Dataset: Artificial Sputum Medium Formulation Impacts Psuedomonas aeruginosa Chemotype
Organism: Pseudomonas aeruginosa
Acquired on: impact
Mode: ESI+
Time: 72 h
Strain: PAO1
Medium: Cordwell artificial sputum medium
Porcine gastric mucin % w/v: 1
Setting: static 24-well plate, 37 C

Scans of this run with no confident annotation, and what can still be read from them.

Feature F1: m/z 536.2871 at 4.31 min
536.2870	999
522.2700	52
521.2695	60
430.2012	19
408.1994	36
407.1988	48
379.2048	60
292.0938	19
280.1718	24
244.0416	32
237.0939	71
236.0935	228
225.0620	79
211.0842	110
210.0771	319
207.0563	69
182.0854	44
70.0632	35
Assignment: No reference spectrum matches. Formula: undetermined.

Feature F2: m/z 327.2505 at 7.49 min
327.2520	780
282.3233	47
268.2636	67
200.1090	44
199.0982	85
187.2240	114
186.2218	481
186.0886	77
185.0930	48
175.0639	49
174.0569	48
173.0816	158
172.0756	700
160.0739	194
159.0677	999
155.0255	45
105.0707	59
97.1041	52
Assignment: Ion formula probably C22H32NO+. The selected precursor is its M+1 isotope peak.

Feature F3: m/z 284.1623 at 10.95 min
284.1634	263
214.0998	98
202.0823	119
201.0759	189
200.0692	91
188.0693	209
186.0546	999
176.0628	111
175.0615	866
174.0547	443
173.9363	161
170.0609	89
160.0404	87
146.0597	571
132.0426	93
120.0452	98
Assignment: Ion formula probably C18H22NO2+. A better scan would help confirm this.
Peak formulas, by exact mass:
  m/z 284.1634 C18H22NO2+ (precursor)
  m/z 200.0692 C12H10NO2+
  m/z 188.0693 C11H10NO2+
  m/z 186.0546 C11H8NO2+
  m/z 175.0615 C10H9NO2+•
  m/z 174.0547 C10H8NO2+
  m/z 146.0597 C9H8NO+

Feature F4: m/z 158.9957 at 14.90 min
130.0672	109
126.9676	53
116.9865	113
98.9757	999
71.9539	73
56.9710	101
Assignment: Reads as inorganic or metal-containing ion.
